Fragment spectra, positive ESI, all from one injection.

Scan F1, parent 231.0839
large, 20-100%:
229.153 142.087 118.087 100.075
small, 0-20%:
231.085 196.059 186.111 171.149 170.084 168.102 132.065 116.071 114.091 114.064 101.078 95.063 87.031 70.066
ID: Small ions: 95.063 C5H7N2+, 70.066 C4H8N+. Retention time: 0.3 min.

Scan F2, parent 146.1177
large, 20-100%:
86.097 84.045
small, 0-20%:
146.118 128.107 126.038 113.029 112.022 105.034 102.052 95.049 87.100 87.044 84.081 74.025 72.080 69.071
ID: The ion is C7H16NO2+. This scan alone may not settle the call. Estimated probability 0.96. Retention time: 0.3 min.
Fragment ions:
- 69.071 C5H9+ (C2H7NO2 lost)
- 84.045 C4H6NO+ (C3H10O lost)
- 84.081 C5H10N+ (C2H6O2 lost)
- 86.097 C5H12N+ (C2H4O2 lost)
- 87.044 C4H7O2+ (C3H9N lost)
- 128.107 C7H14NO+ (H2O lost)
- 146.118 C7H16NO2+ precursor

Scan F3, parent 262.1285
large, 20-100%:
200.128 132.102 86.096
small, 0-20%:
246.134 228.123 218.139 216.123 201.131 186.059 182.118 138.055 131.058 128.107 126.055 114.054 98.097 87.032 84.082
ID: The ion is C11H20NO6+. This scan alone may not settle the call. Estimated probability 0.92. Retention time: 0.4 min.
Fragment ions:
- 86.096 C5H12N+
- 98.097 C6H12N+
- 114.054 C5H8NO2+
- 126.055 C6H8NO2+
- 128.107 C7H14NO+
- 132.102 C6H14NO2+
- 138.055 C7H8NO2+
- 182.118 C10H16NO2+ (CH4O4 lost)
- 200.128 C10H18NO3+ (CH2O3 lost)
- 216.123 C10H18NO4+ (CH2O2 lost)
- 218.139 C10H20NO4+ (CO2 lost)

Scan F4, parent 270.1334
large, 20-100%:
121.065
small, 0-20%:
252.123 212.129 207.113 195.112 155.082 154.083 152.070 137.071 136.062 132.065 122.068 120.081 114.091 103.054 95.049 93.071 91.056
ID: Tentative composition C13H20NO5+. This scan alone may not settle the call. Estimated probability 0.62. Retention time: 0.5 min.
Fragment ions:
- 91.056 C7H7+
- 93.071 C7H9+
- 95.049 C6H7O+
- 103.054 C8H7+
- 114.091 C6H12NO+
- 121.065 C8H9O+
- 136.062 C4H10NO4+
- 212.129 C11H18NO3+ (C2H2O2 lost)
- 252.123 C13H18NO4+ (H2O lost)

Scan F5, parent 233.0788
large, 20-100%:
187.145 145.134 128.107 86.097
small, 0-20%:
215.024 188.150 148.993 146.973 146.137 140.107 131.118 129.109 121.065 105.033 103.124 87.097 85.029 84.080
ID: Ranked ion formulas (unconfirmed): C9H17N2OS2+ (61% of fragment height). Small ions: 86.097 C5H12N+. Retention time: 0.7 min.

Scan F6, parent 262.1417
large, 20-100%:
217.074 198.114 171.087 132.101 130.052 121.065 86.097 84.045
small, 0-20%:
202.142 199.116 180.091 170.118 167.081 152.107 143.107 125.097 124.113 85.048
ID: Ranked ion formulas (unconfirmed): C10H20N3O5+ (78% of fragment height). Small ions: 86.097 C5H12N+. Retention time: 1.0 min.

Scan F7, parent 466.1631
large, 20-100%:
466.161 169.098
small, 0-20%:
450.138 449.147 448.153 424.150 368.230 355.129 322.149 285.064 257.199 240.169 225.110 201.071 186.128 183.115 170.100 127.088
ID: Losses from the precursor: C2H2O to 424.150. Retention time: 1.4 min.

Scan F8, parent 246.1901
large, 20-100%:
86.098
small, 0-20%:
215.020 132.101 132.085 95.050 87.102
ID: Ranked ion formulas (unconfirmed): C13H28NOS+ (69% of fragment height). Small ions: 86.098 C5H12N+. Retention time: 2.3 min.

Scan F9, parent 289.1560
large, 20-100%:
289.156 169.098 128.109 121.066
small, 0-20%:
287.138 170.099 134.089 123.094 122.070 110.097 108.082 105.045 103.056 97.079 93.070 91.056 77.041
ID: Ranked ion formulas (unconfirmed): C16H21N2O3+ (85% of fragment height). The first would be C16H20N2O3 as [M+H]+. Under C16H21N2O3+: assigned ions: 169.098 C8H13N2O2+, 128.109 C7H14NO+, 123.094 C7H11N2+, 121.066 C8H9O+, 110.097 C7H12N+, 105.045 C6H5N2+, 103.056 C8H7+, 93.070 C7H9+. Retention time: 2.4 min.

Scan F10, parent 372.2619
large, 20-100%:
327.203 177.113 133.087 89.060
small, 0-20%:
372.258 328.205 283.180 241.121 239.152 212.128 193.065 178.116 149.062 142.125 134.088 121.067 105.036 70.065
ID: Likely formula C16H34O8 ([M+NH4]+, ion C16H38NO8+). Estimated probability 0.84. Retention time: 2.6 min.
Fragment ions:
- 89.060 C4H9O2+
- 105.036 C7H5O+
- 121.067 C8H9O+
- 133.087 C6H13O3+
- 149.062 C9H9O2+
- 177.113 C8H17O4+
- 239.152 C10H23O6+
- 327.203 C14H31O8+ (C2H7N lost)
- 372.258 C16H38NO8+ precursor
Ranked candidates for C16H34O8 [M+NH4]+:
- CCOCCOCCOCCOCCOCCOCCOCCO 30%
- CCC(O)COCCOCCOCCOCCOCCOCCO 5%
- something else 65%

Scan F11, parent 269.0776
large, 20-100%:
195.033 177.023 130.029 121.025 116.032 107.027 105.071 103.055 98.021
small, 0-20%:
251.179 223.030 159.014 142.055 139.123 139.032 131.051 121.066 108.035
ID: Small ions: 105.071 C8H9+. Retention time: 2.7 min.

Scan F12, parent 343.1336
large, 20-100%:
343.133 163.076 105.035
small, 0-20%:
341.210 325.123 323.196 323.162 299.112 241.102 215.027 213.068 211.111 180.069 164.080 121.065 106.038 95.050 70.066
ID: Ranked ion formulas (unconfirmed): C15H23N2O5S+ (86% of fragment height); C18H19N2O5+ (80% of fragment height). Retention time: 2.8 min.

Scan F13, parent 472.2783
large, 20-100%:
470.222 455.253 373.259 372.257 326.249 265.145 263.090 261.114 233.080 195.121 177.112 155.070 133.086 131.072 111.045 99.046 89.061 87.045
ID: Likely formula C20H38O11 ([M+NH4]+, ion C20H42NO11+). This scan alone may not settle the call. Estimated probability 0.89. Retention time: 2.9 min.
Fragment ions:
- 87.045 C4H7O2+
- 89.061 C4H9O2+
- 99.046 C5H7O2+
- 111.045 C6H7O2+
- 131.072 C6H11O3+
- 133.086 C6H13O3+
- 155.070 C8H11O3+
- 177.112 C8H17O4+
- 233.080 C13H13O4+
- 455.253 C20H39O11+ (NH3 lost)

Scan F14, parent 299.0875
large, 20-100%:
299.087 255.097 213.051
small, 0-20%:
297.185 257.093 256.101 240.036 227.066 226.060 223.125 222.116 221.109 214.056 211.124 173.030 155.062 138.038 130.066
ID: Tentative composition C16H15N2O2S+. Estimated probability 0.72. Retention time: 3.1 min.
Fragment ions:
- 155.062 C10H7N2+
- 211.124 C14H15N2+ (C2O2S lost)
- 213.051 C12H9N2S+ (C4H6O2 lost)
- 221.109 C15H13N2+ (CH2O2S lost)
- 223.125 C15H15N2+ (CO2S lost)
- 227.066 C13H11N2S+ (C3H4O2 lost)
- 255.097 C15H15N2S+ (CO2 lost)
- 299.087 C16H15N2O2S+ precursor

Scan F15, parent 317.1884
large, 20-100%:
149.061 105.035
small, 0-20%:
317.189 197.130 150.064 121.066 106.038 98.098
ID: Ranked ion formulas (unconfirmed): C18H25N2O3+ (88% of fragment height). The first would be C18H24N2O3 as [M+H]+. Under C18H25N2O3+: assigned ions: 197.130 C10H17N2O2+, 149.061 C9H9O2+, 121.066 C8H9O+, 105.035 C7H5O+. Retention time: 3.2 min.

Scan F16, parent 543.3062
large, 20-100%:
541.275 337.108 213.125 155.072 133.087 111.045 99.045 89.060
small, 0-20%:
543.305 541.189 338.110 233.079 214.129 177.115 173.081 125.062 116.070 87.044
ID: The ion is C24H47O13+. This scan alone may not settle the call. Retention time: 3.2 min.

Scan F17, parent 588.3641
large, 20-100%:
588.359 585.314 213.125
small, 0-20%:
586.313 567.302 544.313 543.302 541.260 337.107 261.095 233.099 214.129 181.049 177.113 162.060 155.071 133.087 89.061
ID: Tentative composition C26H54NO13+. This ion alone may not settle the call. Retention time: 3.2 min.

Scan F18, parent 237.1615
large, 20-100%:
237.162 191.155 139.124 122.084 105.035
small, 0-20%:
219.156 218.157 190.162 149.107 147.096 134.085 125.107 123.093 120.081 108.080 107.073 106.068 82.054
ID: Likely formula C13H20N2O2 ([M+H]+, ion C13H21N2O2+). Estimated probability 0.82. Retention time: 3.3 min.
Fragment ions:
- 105.035 C7H5O+
- 108.080 C7H10N+
- 120.081 C8H10N+
- 123.093 C7H11N2+
- 125.107 C7H13N2+
- 139.124 C8H15N2+ (C5H6O2 lost)
- 149.107 C9H13N2+ (C4H8O2 lost)
- 191.155 C12H19N2+ (CH2O2 lost)
- 237.162 C13H21N2O2+ precursor

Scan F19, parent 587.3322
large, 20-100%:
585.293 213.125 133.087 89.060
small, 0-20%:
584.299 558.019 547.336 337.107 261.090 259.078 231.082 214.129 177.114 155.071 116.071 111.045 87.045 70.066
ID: The ion is C26H51O14+. This scan alone may not settle the call. Much of the strong signal is not assigned to this ion. Retention time: 3.3 min.

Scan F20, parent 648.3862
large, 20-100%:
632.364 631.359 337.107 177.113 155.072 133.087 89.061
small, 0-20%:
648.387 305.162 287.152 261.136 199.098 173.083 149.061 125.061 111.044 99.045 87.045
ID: Likely formula C28H54O15 ([M+NH4]+, ion C28H58NO15+). Estimated probability 0.73. Retention time: 3.3 min.
Fragment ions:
- 87.045 C4H7O2+
- 89.061 C4H9O2+
- 99.045 C5H7O2+
- 111.044 C6H7O2+
- 125.061 C7H9O2+
- 133.087 C6H13O3+
- 149.061 C9H9O2+
- 155.072 C8H11O3+
- 173.083 C8H13O4+
- 177.113 C8H17O4+
- 199.098 C10H15O4+
- 261.136 C12H21O6+
- 287.152 C14H23O6+
- 305.162 C14H25O7+
- 631.359 C28H55O15+ (NH3 lost)
- 648.387 C28H58NO15+ precursor
Ranked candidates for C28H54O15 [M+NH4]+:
- O=C(O)CCCCC(=O)OCCOCCOCCOCCOCCOCCOCCOCCOCCOCCOCCO 4%
- OCCOCCOCCOCCOCCOCCOC1COC2C(OCCOCCOCCOCCOCCO)COC12 (in silico) 3%
- O=C(CCCCC(=O)OCCOCCOCCOCCOCCOCCO)OCCOCCOCCOCCOCCO (in silico) 3%
- something else 90%

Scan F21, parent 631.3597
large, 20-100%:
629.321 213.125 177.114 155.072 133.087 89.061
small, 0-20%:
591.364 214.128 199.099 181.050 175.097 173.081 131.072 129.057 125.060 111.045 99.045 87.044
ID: Tentative composition C28H55O15+. This scan alone may not settle the call. Estimated probability 0.72. Retention time: 3.4 min.
Fragment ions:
- 87.044 C4H7O2+
- 89.061 C4H9O2+
- 99.045 C5H7O2+
- 111.045 C6H7O2+
- 125.060 C7H9O2+
- 129.057 C6H9O3+
- 131.072 C6H11O3+
- 133.087 C6H13O3+
- 155.072 C8H11O3+
- 173.081 C8H13O4+
- 175.097 C8H15O4+
- 177.114 C8H17O4+
- 181.050 C9H9O4+
- 199.099 C10H15O4+

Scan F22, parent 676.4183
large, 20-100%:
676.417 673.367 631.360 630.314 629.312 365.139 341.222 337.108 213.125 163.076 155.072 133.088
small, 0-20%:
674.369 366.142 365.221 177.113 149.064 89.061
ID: Losses from the precursor: C2H7N to 631.360. Small ions: 89.061 C4H9O2+. Retention time: 3.4 min.

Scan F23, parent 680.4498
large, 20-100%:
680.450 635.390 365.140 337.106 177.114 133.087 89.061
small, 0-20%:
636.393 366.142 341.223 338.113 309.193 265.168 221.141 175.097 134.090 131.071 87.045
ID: Tentatively OCCOCCOCCOCCOCCOCCOCCCCOCCOCCOCCOCCOCCOCCOCCO or a related isomer (C30H62O15, [M+NH4]+). This scan alone may not settle the call. Estimated probability 0.51. Retention time: 3.5 min.
Fragment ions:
- 87.045 C4H7O2+
- 89.061 C4H9O2+
- 131.071 C6H11O3+
- 133.087 C6H13O3+
- 175.097 C8H15O4+
- 177.114 C8H17O4+
- 221.141 C10H21O5+
- 265.168 C12H25O6+
- 309.193 C14H29O7+
- 338.113 C12H20NO10+
- 635.390 C28H59O15+ (C2H7N lost)
- 680.450 C30H66NO15+ precursor
Ranked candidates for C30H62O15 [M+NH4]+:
- CCOCCOCCOCCOCCOCCOCCOCCOCCOCCOCCOCCOCCOCCOCCO 30%
- OCCOCCOCCOCCOCCOCCOCCCCOCCOCCOCCOCCOCCOCCOCCO 12%
- something else 58%

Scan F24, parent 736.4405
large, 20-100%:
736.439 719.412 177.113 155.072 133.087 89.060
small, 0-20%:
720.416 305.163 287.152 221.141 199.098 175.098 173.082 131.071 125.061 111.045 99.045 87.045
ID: Tentative composition C32H66NO17+. Estimated probability 0.56. Retention time: 3.5 min.
Fragment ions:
- 87.045 C4H7O2+
- 89.060 C4H9O2+
- 99.045 C5H7O2+
- 111.045 C6H7O2+
- 125.061 C7H9O2+
- 131.071 C6H11O3+
- 133.087 C6H13O3+
- 155.072 C8H11O3+
- 173.082 C8H13O4+
- 175.098 C8H15O4+
- 177.113 C8H17O4+
- 199.098 C10H15O4+
- 221.141 C10H21O5+
- 287.152 C14H23O6+
- 305.163 C14H25O7+
- 719.412 C32H63O17+ (NH3 lost)
- 736.439 C32H66NO17+ precursor

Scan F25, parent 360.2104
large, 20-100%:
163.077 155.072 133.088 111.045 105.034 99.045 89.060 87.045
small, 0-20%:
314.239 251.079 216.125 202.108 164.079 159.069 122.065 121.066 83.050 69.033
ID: Small ions: 89.060 C4H9O2+, 87.045 C4H7O2+. Retention time: 3.5 min.

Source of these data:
Source: Homo sapiens
MS platform: maXis
Study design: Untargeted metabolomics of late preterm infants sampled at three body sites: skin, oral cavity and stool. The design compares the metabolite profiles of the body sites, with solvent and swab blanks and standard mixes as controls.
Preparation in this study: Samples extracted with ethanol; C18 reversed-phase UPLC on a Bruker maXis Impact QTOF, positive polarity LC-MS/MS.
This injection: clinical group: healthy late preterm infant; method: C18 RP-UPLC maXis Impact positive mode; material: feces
